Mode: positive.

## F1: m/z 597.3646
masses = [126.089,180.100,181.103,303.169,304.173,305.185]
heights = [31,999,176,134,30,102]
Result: Likely Stercobilinogen, CCC1C(=O)NC(Cc2[nH]c(Cc3[nH]c(CC4NC(=O)C(C)C4CC)c(C)c3CCC(=O)O)c(CCC(=O)O)c2C)C1C (C33H48N4O6, [M+H]+). Class: Tetrapyrroles and derivatives. It comes off at 277 s.
Structure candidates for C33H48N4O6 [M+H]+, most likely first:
Stercobilinogen, CCC1C(=O)NC(Cc2[nH]c(Cc3[nH]c(CC4NC(=O)C(C)C4CC)c(C)c3CCC(=O)O)c(CCC(=O)O)c2C)C1C (0.71)
other (0.29)

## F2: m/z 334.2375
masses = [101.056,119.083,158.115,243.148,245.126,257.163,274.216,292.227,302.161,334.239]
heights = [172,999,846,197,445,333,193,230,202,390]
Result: Neutral losses: C2H2O to 292.227, C2H4O2 to 274.216. Ion formula probably C20H32NO3+. This scan alone may not settle the call. It comes off at 225 s.

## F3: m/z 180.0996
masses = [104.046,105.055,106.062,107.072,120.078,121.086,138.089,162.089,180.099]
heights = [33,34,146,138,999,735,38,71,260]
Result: Likely formula C10H13NO2 ([M+H]+, ion C10H14NO2+). Class: Pyridines and derivatives. It comes off at 224 s.

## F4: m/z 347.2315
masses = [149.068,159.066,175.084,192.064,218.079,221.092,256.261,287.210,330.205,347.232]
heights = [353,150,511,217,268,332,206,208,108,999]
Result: Neutral losses: C2H4O2 to 287.210. Likely formula C20H30N2O3 ([M+H]+, ion C20H31N2O3+). It comes off at 272 s.

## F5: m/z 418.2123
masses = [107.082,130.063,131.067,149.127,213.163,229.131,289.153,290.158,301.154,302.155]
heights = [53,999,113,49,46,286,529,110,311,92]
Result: Likely formula C25H27N3O3 ([M+H]+, ion C25H28N3O3+). It comes off at 281 s.

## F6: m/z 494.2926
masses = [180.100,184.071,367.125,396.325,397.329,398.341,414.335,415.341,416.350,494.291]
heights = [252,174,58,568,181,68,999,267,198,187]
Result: Neutral losses: SO3 to 414.335. Likely formula C27H43NO5S ([M+H]+, ion C27H44NO5S+). It comes off at 226 s.

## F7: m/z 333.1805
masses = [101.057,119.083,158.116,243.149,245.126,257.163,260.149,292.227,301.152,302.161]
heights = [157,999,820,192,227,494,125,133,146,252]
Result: Likely calcium adduct ion: CaC14H31NO5+. It comes off at 224 s.

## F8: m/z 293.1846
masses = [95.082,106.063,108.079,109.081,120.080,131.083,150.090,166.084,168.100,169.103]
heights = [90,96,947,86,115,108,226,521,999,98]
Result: Tentative formulas, best first: C16H25N2O3+ 0.59. The first would be C16H24N2O3 as [M+H]+. It comes off at 226 s.

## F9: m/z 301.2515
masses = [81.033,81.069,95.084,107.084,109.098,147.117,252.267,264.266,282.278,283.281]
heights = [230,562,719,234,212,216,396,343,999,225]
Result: Ion formula probably C21H33O+. It comes off at 310 s.

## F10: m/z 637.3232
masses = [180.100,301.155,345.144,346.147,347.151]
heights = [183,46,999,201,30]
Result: Ion formula probably C34H45N4O8+. It comes off at 272 s.

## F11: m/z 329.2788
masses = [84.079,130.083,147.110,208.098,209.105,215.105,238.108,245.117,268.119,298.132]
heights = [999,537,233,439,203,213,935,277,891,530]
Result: [M+H]+ of C18H36N2O3; probably Lys-C12:0, CCCCCCCCCCCC(=O)NC(CCCCN)C(=O)O or a near isomer. Much of the strong signal is not assigned to this ion. It comes off at 268 s.

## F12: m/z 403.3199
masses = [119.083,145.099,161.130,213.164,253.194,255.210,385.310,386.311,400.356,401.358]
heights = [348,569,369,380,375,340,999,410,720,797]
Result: No annotation. It comes off at 265 s.

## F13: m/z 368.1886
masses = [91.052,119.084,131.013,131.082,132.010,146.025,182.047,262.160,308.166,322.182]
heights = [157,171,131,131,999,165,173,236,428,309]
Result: Neutral losses: CH2O2 to 322.182, C2H4O2 to 308.166. Likely formula C19H29NO4S ([M+H]+, ion C19H30NO4S+). It comes off at 253 s.

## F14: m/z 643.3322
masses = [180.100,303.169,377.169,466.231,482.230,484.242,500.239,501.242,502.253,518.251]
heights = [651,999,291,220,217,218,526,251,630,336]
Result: Ion formula probably C28H47N6O11+. The call may need more than this one scan. It comes off at 228 s.

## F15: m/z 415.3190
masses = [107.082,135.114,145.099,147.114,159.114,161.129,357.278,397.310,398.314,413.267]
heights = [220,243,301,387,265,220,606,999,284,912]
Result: Ion formula C27H43O3+; adduct and structure open. Class: Steroids and steroid derivatives. It comes off at 312 s.

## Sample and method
Source: Homo sapiens
Instrument: maXis
Preparation in this study: Fecal reference materials analysed by LC-QTOF (maXis) in positive polarity; blanks and pooled QC mix injected between sample batches.
Study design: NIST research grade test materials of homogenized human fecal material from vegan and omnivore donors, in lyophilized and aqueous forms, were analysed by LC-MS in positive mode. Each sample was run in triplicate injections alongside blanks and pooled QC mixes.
Method: positive polarity, maXis Q-TOF
Material: homogenized human fecal material
Data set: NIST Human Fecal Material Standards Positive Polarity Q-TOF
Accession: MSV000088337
